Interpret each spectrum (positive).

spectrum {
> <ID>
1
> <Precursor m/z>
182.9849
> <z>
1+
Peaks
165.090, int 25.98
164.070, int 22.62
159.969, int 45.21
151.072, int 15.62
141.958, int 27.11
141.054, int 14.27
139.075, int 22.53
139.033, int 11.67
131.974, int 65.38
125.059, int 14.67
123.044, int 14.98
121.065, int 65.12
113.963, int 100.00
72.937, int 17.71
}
Probably not a sample metabolite as such: iron adduct ion, FeC5H7N2O2+. This scan alone may not settle the call. Confidence 0.92. tR 2.4 min.

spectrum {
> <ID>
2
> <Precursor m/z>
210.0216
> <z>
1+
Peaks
210.021, int 100.00 C9H8NO3S+ precursor
193.014, int 5.44
192.011, int 73.68 C9H6NO2S+
191.069, int 4.49
182.027, int 25.76 C8H8NO2S+
168.065, int 3.40
167.070, int 12.81
165.019, int 2.86
164.016, int 53.56 C8H6NOS+
151.086, int 3.05
151.039, int 7.69 C8H7O3+
149.059, int 10.45
149.023, int 7.12 C8H5O3+
123.044, int 5.15 C7H7O2+
}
Ion C9H8NO3S+, likely [M+H]+ of C9H7NO3S; structure open. Confidence 0.80. tR 2.4 min.

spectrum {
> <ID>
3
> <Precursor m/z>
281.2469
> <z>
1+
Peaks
263.237, int 51.76 C18H31O+
258.091, int 100.00
245.226, int 75.63 C18H29+
147.117, int 36.52 C11H15+
133.101, int 39.21 C10H13+
111.117, int 43.29 C8H15+
109.101, int 52.49 C8H13+
97.101, int 94.48 C7H13+
95.085, int 76.81 C7H11+
83.085, int 95.17 C6H11+
81.070, int 56.05 C6H9+
69.070, int 87.06 C5H9+
57.070, int 34.89 C4H9+
55.054, int 32.52 C4H7+
}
Composition C18H33O2+; not identified further. Class: Fatty Acyls. Confidence 1.00. tR 2.4 min.

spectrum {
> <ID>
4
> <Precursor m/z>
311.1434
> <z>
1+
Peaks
311.144, int 12.72 C10H20N6NaO4+ precursor
293.211, int 8.72
287.043, int 3.13
281.133, int 2.82
269.032, int 5.58
250.109, int 5.02
249.107, int 100.00 C8H14N6NaO2+
239.049, int 2.14
225.043, int 3.59
221.038, int 2.93
207.032, int 3.19
135.044, int 14.01
133.065, int 20.73
105.070, int 2.57
}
Ion C10H20N6NaO4+, likely [M+Na]+ of C10H20N6O4; structure open. Class: Organooxygen compounds. This ion alone may not settle the call. Confidence 0.89. tR 2.4 min.

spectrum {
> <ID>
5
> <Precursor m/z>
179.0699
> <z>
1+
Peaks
179.070, int 100.00 C10H11O3+ precursor
161.059, int 66.36 C10H9O2+
160.075, int 24.39
135.044, int 17.93 C8H7O2+
135.020, int 68.02
133.065, int 84.57 C9H9O+
126.015, int 22.25
120.044, int 23.17
119.049, int 32.23 C8H7O+
116.002, int 19.30
105.070, int 40.43 C8H9+
97.991, int 19.69
95.049, int 50.83 C6H7O+
56.965, int 38.72
}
Ion C10H11O3+, likely [M+H]+ of C10H10O3; structure open. Confidence 0.75. tR 2.4 min.
Chance of each structure for C10H10O3 [M+H]+: Trichopyranone A, CCC(=O)C=Cc1cccc(=O)o1 (0.04); 3-(2-hydroxy-4-methoxyphenyl)prop-2-enal, COc1ccc(C=CC=O)c(O)c1 (0.03); 2-hydroxy-2,6-dimethylbenzofuran-3(2H)-one, Cc1ccc2c(c1)OC(C)(O)C2=O (0.03); not listed (0.90)

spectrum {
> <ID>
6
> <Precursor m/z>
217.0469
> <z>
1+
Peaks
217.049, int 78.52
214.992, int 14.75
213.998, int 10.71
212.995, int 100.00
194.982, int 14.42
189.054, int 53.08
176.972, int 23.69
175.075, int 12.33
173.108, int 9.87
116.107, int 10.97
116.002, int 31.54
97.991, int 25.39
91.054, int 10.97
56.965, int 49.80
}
Low-mass fragments fit 91.054 C7H7+. tR 2.5 min.

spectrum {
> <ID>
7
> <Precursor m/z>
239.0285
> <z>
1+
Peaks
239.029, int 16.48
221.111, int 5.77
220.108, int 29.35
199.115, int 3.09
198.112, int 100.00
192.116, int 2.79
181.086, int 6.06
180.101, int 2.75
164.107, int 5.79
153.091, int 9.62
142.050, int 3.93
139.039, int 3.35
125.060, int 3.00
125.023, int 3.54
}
Unassigned. tR 2.5 min.

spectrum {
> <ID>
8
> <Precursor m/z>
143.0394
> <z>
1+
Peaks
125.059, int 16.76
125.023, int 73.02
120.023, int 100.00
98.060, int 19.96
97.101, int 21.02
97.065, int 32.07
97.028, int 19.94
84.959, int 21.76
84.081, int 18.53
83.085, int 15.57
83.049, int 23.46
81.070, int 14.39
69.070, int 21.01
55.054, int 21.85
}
Low-mass fragments fit 98.060 C5H8NO+, 97.065 C6H9O+, 83.049 C5H7O+, 81.070 C6H9+, 69.070 C5H9+. tR 2.5 min.

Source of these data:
Organism or sample type: Alternaria
MS platform: Q Exactive
This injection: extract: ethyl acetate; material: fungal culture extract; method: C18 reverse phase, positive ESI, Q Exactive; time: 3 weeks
Study: Chemical and Genetic Fungal Diversity
MassIVE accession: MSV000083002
